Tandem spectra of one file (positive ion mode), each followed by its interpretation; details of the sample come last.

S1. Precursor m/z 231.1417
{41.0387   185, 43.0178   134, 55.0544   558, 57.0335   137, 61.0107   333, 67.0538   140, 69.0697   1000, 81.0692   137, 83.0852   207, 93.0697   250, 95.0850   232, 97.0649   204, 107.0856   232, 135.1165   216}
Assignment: Ion formula C12H23O2S+; adduct and structure open. This scan alone may not settle the call.
Peak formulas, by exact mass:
- 41.0387 C3H5+
- 43.0178 C2H3O+
- 55.0544 C4H7+
- 57.0335 C3H5O+
- 61.0107 C2H5S+
- 67.0538 C5H7+
- 69.0697 C5H9+
- 81.0692 C6H9+
- 83.0852 C6H11+
- 93.0697 C7H9+
- 95.0850 C7H11+
- 97.0649 C6H9O+
- 107.0856 C8H11+
- 135.1165 C10H15+ loss of C2H8O2S

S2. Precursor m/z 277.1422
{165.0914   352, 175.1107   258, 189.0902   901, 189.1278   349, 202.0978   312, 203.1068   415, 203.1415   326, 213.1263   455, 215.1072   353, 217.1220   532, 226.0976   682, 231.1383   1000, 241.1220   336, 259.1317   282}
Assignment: Ion C16H21O4+, likely [M+H]+ of C16H20O4; structure open.
Possible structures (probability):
- CC1=C(C)C(=O)C(CCC2(C)CCC(=O)O2)=C(C)C1=O as [M+H]+ 0.21
- CC(=CCC1=C(C)C(=O)C(C)=C(C)C1=O)CCC(=O)O as [M+H]+ 0.16
- Tocopheronic acid, CC1=C(C)C(=O)C(CCC(C)(O)CCC(=O)O)=C(C)C1=O as [M+H-H2O]+ 0.07
- none of these 0.56
Peak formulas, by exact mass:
- 165.0914 C10H13O2+
- 175.1107 C12H15O+
- 189.0902 C12H13O2+ loss of C4H8O2
- 189.1278 C13H17O+ loss of C3H4O3
- 202.0978 C13H14O2+•
- 203.1068 C13H15O2+ loss of C3H6O2
- 213.1263 C15H17O+ loss of CH2O2 + H2O
- 215.1072 C14H15O2+ loss of C2H6O2
- 217.1220 C14H17O2+ loss of C2H4O2
- 226.0976 C15H14O2+•
- 231.1383 C15H19O2+ loss of CH2O2
- 241.1220 C16H17O2+ loss of 2 H2O
- 259.1317 C16H19O3+ loss of H2O

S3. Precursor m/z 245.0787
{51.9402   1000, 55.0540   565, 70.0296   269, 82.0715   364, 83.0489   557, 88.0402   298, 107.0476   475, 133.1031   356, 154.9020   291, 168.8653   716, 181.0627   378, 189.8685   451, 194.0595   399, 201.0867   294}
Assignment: Best ion formula, uncertain: C12H14NaO4+. Much of the strong signal is not assigned to this ion.

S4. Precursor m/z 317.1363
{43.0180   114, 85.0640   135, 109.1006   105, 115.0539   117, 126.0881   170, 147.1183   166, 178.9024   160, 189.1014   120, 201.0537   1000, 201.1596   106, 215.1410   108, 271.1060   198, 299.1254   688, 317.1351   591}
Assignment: Best ion formula, uncertain: C16H22NaO5+.

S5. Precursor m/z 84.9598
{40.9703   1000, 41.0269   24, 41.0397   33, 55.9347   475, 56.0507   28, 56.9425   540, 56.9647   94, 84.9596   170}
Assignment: Likely inorganic or metal-containing ion.

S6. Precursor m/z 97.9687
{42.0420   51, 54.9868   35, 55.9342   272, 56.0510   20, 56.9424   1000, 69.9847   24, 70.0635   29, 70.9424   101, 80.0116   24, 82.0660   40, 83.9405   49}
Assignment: Likely inorganic or metal-containing ion.

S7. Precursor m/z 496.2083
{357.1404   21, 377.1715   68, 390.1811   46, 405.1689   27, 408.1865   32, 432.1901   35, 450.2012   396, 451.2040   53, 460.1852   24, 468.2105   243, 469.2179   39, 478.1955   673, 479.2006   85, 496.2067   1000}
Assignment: Ion C26H30N3O7+, likely [M+H]+ of C26H29N3O7; structure open.
Peak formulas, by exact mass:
- 377.1715 C19H25N2O6+
- 390.1811 C23H24N3O3+
- 405.1689 C25H25O5+ loss of CH5N3O2
- 432.1901 C25H26N3O4+ loss of CH2O2 + H2O
- 450.2012 C25H28N3O5+ loss of CH2O2
- 468.2105 C25H30N3O6+ loss of CO
- 478.1955 C26H28N3O6+ loss of H2O
- 496.2067 precursor

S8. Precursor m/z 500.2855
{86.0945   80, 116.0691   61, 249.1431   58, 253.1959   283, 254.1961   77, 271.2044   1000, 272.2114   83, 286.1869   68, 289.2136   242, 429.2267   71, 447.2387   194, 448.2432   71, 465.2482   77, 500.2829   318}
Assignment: Best ion formula, uncertain: C25H42NO9+.
Possible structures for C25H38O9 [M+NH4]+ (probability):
- 11-beta-hydroxyandrosterone-3-glucuronide, CC12CC(O)C3C(CCC4CC(OC5OC(C(=O)O)C(O)C(O)C5O)CCC43C)C1CCC2=O 0.23
- CC12CCC3C(CCC4CC(OC5OC(C(=O)O)C(O)C(O)C5O)CC(O)C43C)C1CCC2=O 0.10
- CC12CC(O)C3C(CCC4CC(OC(=O)C(O)C(O)C(O)C(O)C=O)CCC43C)C1CCC2=O 0.09
- none of these 0.58
Peak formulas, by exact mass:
- 253.1959 C19H25+
- 271.2044 C19H27O+
- 429.2267 C25H33O6+ loss of H9NO3
- 447.2387 C25H35O7+ loss of 2 H2O + NH3
- 465.2482 C25H37O8+ loss of H2O + NH3
- 500.2829 precursor

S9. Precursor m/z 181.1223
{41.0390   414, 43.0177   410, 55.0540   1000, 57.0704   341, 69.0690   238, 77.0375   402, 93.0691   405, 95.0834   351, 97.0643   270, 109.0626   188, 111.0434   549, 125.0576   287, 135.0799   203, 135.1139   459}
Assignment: Ion C11H17O2+, likely [M+H]+ of C11H16O2; structure open.
Peak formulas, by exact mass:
- 41.0390 C3H5+
- 43.0177 C2H3O+
- 55.0540 C4H7+
- 57.0704 C4H9+
- 69.0690 C5H9+
- 77.0375 C6H5+
- 93.0691 C7H9+ loss of C4H8O2
- 97.0643 C6H9O+ loss of C5H8O
- 111.0434 C6H7O2+ loss of C5H10
- 135.0799 C9H11O+ loss of C2H6O

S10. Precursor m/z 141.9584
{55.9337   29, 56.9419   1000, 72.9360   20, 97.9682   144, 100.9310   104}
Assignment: Likely inorganic or metal-containing ion.

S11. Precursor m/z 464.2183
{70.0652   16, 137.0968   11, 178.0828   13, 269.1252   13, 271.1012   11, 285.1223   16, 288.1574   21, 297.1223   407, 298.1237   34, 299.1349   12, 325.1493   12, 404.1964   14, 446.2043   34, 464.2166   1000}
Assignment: Ion C26H30N3O5+, likely [M+H]+ of C26H29N3O5; structure open. Likely class: Tetrapyrroles and derivatives.
Peak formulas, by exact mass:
- 70.0652 C4H8N+
- 285.1223 C16H17N2O3+
- 297.1223 C17H17N2O3+
- 464.2166 precursor

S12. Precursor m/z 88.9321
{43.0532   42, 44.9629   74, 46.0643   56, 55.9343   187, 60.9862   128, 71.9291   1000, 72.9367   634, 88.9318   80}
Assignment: Likely inorganic or metal-containing ion.

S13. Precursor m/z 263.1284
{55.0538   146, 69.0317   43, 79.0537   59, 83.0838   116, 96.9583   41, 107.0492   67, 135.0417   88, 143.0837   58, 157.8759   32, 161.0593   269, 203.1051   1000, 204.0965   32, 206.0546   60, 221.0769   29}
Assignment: Ion formula C15H19O4+; adduct and structure open.

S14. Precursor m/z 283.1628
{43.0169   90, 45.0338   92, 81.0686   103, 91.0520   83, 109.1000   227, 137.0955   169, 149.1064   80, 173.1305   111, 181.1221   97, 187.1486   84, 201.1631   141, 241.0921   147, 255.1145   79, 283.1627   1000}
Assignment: Low-mass fragments fit 45.0338 C2H5O+. Formula: undetermined. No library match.

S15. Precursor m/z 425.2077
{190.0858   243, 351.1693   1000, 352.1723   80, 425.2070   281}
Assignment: [M+H]+ of C24H28N2O5; probably benazepril, CCOC(=O)C(CCc1ccccc1)NC1CCc2ccccc2N(CC(=O)O)C1=O or a near isomer. Likely class: Carboxylic acids and derivatives.
Possible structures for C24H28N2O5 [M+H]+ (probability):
- benazepril, CCOC(=O)C(CCc1ccccc1)NC1CCc2ccccc2N(CC(=O)O)C1=O 0.88
- none of these 0.12
Peak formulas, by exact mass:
- 190.0858 C11H12NO2+
- 351.1693 C21H23N2O3+ loss of C3H6O2
- 425.2070 precursor

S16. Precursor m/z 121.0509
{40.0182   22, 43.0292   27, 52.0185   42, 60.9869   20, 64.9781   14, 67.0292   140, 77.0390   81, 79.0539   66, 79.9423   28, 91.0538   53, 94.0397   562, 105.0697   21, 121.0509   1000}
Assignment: Tentatively Purine, c1ncc2nc[nH]c2n1 (C5H4N4, [M+H]+). This spectrum alone may not be enough to confirm it.
Possible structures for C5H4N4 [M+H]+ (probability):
- Purine, c1ncc2nc[nH]c2n1 0.59
- none of these 0.41
Peak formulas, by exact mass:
- 52.0185 C3H2N+ loss of C2H3N3
- 67.0292 C3H3N2+ loss of C2H2N2
- 94.0397 C4H4N3+ loss of HCN
- 121.0509 precursor

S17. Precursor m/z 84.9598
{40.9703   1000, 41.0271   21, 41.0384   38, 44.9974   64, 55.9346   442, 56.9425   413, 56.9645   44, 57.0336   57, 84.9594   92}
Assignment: Likely inorganic or metal-containing ion.

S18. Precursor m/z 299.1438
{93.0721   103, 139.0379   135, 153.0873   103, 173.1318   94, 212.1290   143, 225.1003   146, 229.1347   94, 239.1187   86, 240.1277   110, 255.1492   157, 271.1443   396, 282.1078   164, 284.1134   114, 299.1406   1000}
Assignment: Low-mass fragments fit 173.1318 C13H17+. Formula: undetermined. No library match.

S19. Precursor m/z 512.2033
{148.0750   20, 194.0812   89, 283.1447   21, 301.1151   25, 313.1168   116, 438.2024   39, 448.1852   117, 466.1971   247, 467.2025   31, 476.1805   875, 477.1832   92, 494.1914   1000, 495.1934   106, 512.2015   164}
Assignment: Ion C26H30N3O8+, likely [M+H]+ of C26H29N3O8; structure open.
Peak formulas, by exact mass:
- 194.0812 C10H12NO3+
- 313.1168 C17H17N2O4+
- 448.1852 C25H26N3O5+ loss of CH2O2 + H2O
- 466.1971 C25H28N3O6+ loss of CH2O2
- 476.1805 C26H26N3O6+ loss of 2 H2O
- 494.1914 C26H28N3O7+ loss of H2O
- 512.2015 precursor

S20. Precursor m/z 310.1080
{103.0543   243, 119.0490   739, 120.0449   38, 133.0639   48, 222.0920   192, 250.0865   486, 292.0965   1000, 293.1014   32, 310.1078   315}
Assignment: Tentatively O=C(O)CCc1nc(-c2ccc(O)cc2)c(-c2ccccc2)o1 (C18H15NO4, [M+H]+). Likely class: Azoles.
Possible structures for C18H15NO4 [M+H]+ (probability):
- O=C(O)CCc1nc(-c2ccc(O)cc2)c(-c2ccccc2)o1 0.54
- O=C(O)CCc1nc(-c2ccccc2)c(-c2ccc(O)cc2)o1 0.11
- none of these 0.35
Peak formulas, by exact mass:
- 103.0543 C8H7+
- 119.0490 C8H7O+
- 133.0639 C9H9O+
- 222.0920 C15H12NO+ loss of C3H4O3
- 250.0865 C16H12NO2+ loss of C2H4O2
- 292.0965 C18H14NO3+ loss of H2O
- 310.1078 precursor

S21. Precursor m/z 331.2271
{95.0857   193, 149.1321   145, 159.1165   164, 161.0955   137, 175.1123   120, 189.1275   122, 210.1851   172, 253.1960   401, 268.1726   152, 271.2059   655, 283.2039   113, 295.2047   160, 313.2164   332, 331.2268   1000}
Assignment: Ion formula C21H31O3+; adduct and structure open. This scan alone may not settle the call.
Peak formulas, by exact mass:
- 95.0857 C7H11+
- 149.1321 C11H17+
- 159.1165 C12H15+
- 161.0955 C11H13O+
- 175.1123 C12H15O+
- 189.1275 C13H17O+
- 271.2059 C19H27O+ loss of C2H4O2
- 295.2047 C21H27O+ loss of 2 H2O
- 313.2164 C21H29O2+ loss of H2O
- 331.2268 precursor

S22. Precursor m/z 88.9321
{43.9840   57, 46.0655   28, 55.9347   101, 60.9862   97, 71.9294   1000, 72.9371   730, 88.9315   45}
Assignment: Likely inorganic or metal-containing ion.

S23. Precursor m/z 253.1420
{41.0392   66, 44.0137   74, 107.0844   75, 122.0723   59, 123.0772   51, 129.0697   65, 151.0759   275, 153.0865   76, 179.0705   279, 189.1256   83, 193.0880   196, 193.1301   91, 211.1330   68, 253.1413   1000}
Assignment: Neutral losses: CH2O2 + H2O to 189.1256, C6H10O4 to 107.0844. Low-mass fragments fit 151.0759 C9H11O2+, 41.0392 C3H5+. Formula: undetermined. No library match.

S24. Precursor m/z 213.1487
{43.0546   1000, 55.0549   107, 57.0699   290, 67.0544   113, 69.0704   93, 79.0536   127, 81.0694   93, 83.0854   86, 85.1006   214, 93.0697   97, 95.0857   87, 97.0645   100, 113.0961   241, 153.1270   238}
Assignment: Best ion formula, uncertain: C12H21O3+. This spectrum alone may not be enough to confirm it.
Peak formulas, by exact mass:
- 43.0546 C3H7+
- 55.0549 C4H7+
- 57.0699 C4H9+
- 67.0544 C5H7+
- 69.0704 C5H9+
- 79.0536 C6H7+
- 81.0694 C6H9+
- 83.0854 C6H11+
- 85.1006 C6H13+
- 93.0697 C7H9+
- 95.0857 C7H11+
- 97.0645 C6H9O+
- 113.0961 C7H13O+
- 153.1270 C10H17O+ loss of C2H4O2

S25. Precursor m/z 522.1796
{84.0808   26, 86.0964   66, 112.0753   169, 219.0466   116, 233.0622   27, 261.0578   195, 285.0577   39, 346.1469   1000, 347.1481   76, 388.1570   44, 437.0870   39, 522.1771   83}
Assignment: Best ion formula, uncertain: C25H32NO9S+.
Peak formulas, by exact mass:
- 86.0964 C5H12N+
- 112.0753 C6H10NO+
- 219.0466 C12H11O2S+
- 261.0578 C14H13O3S+
- 346.1469 C19H24NO3S+
- 388.1570 C21H26NO4S+
- 522.1771 precursor

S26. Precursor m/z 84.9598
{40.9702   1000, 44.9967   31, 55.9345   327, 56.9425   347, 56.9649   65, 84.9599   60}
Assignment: Likely inorganic or metal-containing ion.

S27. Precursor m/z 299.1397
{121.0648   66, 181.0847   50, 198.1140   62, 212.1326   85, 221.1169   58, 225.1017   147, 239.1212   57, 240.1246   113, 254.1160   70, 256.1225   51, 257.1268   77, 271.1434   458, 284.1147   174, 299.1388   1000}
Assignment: Neutral losses: CO to 271.1434. Ranked ion formulas (unconfirmed): C17H19N2O3+, score 0.93. Top candidate: [M+H]+ of C17H18N2O3. Assuming C17H19N2O3+: assigned ions: 271.1434 C16H19N2O2+, 225.1017 C14H13N2O+, 221.1169 C13H17O3+, 181.0847 C10H13O3+, 121.0648 C8H9O+. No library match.

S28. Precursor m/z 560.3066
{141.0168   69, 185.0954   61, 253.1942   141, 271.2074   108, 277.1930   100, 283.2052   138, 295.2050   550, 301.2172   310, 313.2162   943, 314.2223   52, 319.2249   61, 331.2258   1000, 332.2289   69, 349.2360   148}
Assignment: Ion C27H46NO11+, likely [M+NH4]+ of C27H42O11; structure open. Likely class: Steroids and steroid derivatives.
Possible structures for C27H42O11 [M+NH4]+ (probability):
- CC12CCC(OC3OC(C(=O)O)C(O)C(O)C3O)CC1CCC1C2C(O)CC2(C)C1CCC2(O)C(=O)CO 0.12
- Cortolone-3-glucuronide, CC12CC(OC3OC(C(=O)O)C(O)C(O)C3O)CCC1CCC1C2C(=O)CC2(C)C1CCC2(O)C(O)CO 0.09
- none of these 0.79
Peak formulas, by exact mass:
- 185.0954 C13H13O+
- 253.1942 C19H25+
- 283.2052 C20H27O+
- 295.2050 C21H27O+
- 301.2172 C20H29O2+
- 331.2258 C21H31O3+
- 349.2360 C21H33O4+

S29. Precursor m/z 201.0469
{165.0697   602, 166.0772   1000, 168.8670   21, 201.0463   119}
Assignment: Tentatively 4-Chlorobenzhydrol, OC(c1ccccc1)c1ccc(Cl)cc1 (C13H11ClO, [M+H-H2O]+).
Possible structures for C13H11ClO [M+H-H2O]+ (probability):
- 4-Chlorobenzhydrol, OC(c1ccccc1)c1ccc(Cl)cc1 0.56
- none of these 0.44
Peak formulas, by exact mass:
- 165.0697 C13H9+ loss of HCl
- 166.0772 C13H10+•
- 201.0463 precursor

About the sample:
Species: Homo sapiens
MS platform: 6545 Q-TOF LC/MS
Study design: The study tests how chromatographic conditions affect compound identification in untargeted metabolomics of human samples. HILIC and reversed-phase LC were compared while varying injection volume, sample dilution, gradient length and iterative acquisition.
Dose: 50 uL injection
Dataset: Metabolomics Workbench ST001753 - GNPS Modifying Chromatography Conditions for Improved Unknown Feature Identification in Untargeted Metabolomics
